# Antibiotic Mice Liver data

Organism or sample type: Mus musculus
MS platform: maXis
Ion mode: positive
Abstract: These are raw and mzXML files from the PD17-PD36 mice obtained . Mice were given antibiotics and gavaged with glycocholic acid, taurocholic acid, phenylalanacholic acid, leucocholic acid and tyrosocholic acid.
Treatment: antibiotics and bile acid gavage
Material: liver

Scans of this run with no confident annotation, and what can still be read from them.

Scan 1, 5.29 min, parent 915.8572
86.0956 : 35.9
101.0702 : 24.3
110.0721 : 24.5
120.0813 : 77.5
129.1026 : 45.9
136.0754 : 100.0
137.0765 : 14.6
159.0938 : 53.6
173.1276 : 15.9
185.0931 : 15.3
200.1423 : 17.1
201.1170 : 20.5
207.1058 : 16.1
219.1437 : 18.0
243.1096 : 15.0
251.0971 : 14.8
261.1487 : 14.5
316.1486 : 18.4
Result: Low-mass fragments fit 136.0754 C8H10NO+, 129.1026 C6H13N2O+, 101.0702 C4H9N2O+, 86.0956 C5H12N+.

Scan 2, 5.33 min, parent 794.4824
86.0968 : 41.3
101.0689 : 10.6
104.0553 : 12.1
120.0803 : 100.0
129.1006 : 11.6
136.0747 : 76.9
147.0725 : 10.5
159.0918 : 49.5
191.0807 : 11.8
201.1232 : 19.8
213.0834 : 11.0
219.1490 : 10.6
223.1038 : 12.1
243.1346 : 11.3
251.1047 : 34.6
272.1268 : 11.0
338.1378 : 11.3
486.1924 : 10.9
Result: Low-mass fragments fit 120.0803 C8H10N+, 86.0968 C5H12N+.

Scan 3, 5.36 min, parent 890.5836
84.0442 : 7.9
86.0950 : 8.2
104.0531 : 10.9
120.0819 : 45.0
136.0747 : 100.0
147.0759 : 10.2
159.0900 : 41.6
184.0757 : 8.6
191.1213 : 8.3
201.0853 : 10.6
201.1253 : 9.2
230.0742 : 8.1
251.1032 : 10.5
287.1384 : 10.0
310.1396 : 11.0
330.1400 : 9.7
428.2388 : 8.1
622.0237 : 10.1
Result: Low-mass fragments fit 147.0759 C5H11N2O3+, 84.0442 C4H6NO+.

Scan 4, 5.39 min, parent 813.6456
84.0449 : 18.1 C4H6NO+
86.0943 : 31.2
101.0684 : 14.3
120.0800 : 92.5 C8H10N+
129.1018 : 35.5 C6H13N2O+
130.0640 : 21.2 C9H8N+
136.0757 : 100.0 C8H10NO+
137.0807 : 25.0
159.0917 : 52.8 C10H11N2+
173.1259 : 14.4
184.0703 : 17.3
187.0806 : 13.1
201.1231 : 20.2 C9H17N2O3+
216.0961 : 24.7
229.1172 : 14.4 C10H17N2O4+
251.1006 : 22.7 C12H15N2O4+
486.2058 : 17.2
751.3886 : 13.0
Result: Tentatively the lipid PC O-38:4 (C46H86NO7P, [M+NH4]+).

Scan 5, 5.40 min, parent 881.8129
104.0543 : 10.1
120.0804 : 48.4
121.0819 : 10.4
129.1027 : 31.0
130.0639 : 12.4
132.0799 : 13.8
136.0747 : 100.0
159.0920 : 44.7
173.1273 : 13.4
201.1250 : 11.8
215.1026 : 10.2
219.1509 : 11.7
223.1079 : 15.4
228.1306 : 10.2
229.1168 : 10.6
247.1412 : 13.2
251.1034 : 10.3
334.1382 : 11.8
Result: Low-mass fragments fit 132.0799 C9H10N+, 130.0639 C9H8N+, 129.1027 C6H13N2O+, 120.0804 C8H10N+.

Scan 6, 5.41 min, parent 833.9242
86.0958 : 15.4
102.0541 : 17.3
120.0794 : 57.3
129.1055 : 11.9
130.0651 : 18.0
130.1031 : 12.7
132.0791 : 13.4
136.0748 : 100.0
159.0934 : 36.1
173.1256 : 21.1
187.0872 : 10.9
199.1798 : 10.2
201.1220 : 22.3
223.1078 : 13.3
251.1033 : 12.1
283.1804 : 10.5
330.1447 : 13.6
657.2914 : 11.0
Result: Low-mass fragments fit 130.0651 C9H8N+, 102.0541 C4H8NO2+, 86.0958 C5H12N+.

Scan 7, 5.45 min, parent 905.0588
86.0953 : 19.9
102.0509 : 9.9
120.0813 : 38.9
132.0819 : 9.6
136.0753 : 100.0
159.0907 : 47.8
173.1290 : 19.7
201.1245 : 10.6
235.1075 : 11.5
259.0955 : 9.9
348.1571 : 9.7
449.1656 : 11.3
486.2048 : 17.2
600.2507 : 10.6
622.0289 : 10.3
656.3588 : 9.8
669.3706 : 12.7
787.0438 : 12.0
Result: Low-mass fragments fit 159.0907 C10H11N2+, 136.0753 C8H10NO+.

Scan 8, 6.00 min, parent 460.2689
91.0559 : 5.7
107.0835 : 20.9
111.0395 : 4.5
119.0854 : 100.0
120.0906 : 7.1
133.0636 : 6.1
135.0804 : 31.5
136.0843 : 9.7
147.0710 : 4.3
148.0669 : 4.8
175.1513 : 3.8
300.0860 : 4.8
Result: Low-mass fragments fit 135.0804 C9H11O+, 119.0854 C9H11+.

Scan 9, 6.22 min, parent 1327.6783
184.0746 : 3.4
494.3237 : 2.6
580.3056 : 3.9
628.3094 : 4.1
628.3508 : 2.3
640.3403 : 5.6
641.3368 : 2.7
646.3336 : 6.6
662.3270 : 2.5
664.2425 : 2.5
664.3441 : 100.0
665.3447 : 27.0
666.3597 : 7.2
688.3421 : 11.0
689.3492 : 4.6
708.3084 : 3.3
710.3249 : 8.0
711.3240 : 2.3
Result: Tentative composition C62H109N2O24P2+. Another ion of the same compound would help confirm this. Much of the strong signal is not assigned to this ion.

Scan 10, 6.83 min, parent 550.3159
86.0927 : 5.9
104.1062 : 31.7 C5H14NO+
105.1084 : 9.7
163.0152 : 5.0 C5H8O4P+
184.0727 : 100.0
185.0770 : 18.0
240.0988 : 6.6 C8H19NO5P+
256.0234 : 7.0
300.0157 : 6.1
314.0284 : 5.3
504.3495 : 24.4
505.3418 : 6.4
520.2521 : 13.1
522.3536 : 27.9
523.3605 : 10.6
547.3497 : 8.1
548.3423 : 7.1
548.3740 : 5.7
Result: Tentative composition C26H49NO9P+. This scan alone may not settle the call.

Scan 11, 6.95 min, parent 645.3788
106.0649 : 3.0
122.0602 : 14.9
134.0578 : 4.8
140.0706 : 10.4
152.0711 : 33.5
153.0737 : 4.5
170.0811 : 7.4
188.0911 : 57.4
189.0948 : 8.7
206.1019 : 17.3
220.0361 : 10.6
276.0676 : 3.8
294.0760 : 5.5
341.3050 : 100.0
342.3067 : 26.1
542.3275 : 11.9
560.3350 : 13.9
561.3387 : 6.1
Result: Low-mass fragments fit 170.0811 C8H12NO3+, 140.0706 C7H10NO2+, 122.0602 C7H8NO+.

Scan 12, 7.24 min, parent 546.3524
86.0945 : 10.4
104.1020 : 10.2
105.1052 : 7.0
109.0993 : 10.6
146.9822 : 60.4 C2H5NaO4P+
183.2137 : 5.9
184.0739 : 100.0
186.0744 : 6.5
309.1356 : 7.2
341.2679 : 6.4 C20H37O4+
341.3046 : 50.0 C21H41O3+
342.3086 : 15.8
461.2472 : 7.6
478.1960 : 6.3
485.2563 : 6.2
487.2786 : 21.1 C23H45NaO7P+ (loss of C3H9N)
488.2776 : 9.7
546.3476 : 8.0 C26H54NNaO7P+ precursor
Result: Tentative composition C26H54NNaO7P+. Another ion of the same compound would help confirm this.

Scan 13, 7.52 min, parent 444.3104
120.0533 : 5.9
123.0420 : 26.1
136.0751 : 100.0 C8H10NO+
137.0790 : 22.1
147.0417 : 7.4
165.0526 : 37.6
182.0801 : 37.2 C9H12NO3+
183.0806 : 7.9
193.8834 : 5.8
236.8918 : 5.4
Result: Tentative composition C27H42NO4+. The call may need more than this one scan.

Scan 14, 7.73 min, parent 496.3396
86.0957 : 11.9 C5H12N+
104.1086 : 22.6
110.1086 : 6.9
124.9999 : 6.5 C2H6O4P+
135.9694 : 7.8
140.0685 : 9.3
162.9854 : 7.1
184.0731 : 100.0
185.0706 : 6.2
267.0288 : 5.5
297.0889 : 7.3
305.8441 : 6.0
331.1707 : 5.6
337.2792 : 5.5
Result: Ion formula C24H51NO7P+; adduct and structure open. Class: Glycerophospholipids. This scan alone may not settle the call.

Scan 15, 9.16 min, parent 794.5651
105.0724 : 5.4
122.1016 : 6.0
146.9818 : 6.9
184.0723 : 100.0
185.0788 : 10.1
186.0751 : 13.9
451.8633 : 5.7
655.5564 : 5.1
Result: C45H81NO8P+; most likely C45H80NO8P as [M+H]+. No structure assigned. This scan alone may not settle the call.

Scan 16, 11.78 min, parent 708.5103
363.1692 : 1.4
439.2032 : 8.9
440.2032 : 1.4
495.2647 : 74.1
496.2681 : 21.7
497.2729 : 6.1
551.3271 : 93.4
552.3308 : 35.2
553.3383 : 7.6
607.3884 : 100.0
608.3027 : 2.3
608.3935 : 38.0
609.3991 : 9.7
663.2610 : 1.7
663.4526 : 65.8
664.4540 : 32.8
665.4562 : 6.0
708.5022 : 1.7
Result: Neutral losses: C2H7N to 663.4526. Candidate ion formulas, none certain: C37H76NO7P2+ (84% of fragment height).

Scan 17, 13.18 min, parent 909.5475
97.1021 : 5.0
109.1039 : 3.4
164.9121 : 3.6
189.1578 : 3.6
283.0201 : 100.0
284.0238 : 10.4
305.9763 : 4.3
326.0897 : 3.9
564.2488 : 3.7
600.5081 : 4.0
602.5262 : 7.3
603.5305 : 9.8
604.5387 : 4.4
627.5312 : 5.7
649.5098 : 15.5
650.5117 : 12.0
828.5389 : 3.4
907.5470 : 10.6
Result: Tentatively the lipid PI 38:4 (C47H83O13P, [M+Na]+).

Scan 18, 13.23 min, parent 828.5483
121.0997 : 4.8
146.9817 : 45.1 C2H5NaO4P+
184.0731 : 100.0
207.9970 : 5.1 C3H8NNaO6P+
216.9223 : 13.0
226.9500 : 14.6
270.9715 : 4.8
352.9107 : 10.6
422.7968 : 6.6
623.5056 : 11.7
624.5201 : 10.9
645.4803 : 49.9
646.4883 : 16.5
647.4981 : 10.0
769.4807 : 39.5
770.4864 : 27.2 C43H72NaO8P+•
771.4985 : 11.4
828.5542 : 50.2 C46H80NNaO8P+ precursor
Result: Tentative composition C46H80NNaO8P+.

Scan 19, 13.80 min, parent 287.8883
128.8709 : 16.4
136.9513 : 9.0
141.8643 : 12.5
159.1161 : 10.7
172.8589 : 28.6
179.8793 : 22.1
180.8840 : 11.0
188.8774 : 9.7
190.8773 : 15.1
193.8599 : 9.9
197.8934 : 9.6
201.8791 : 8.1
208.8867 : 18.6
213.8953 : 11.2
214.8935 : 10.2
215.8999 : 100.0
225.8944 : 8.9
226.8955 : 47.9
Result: Likely inorganic or metal-containing ion.
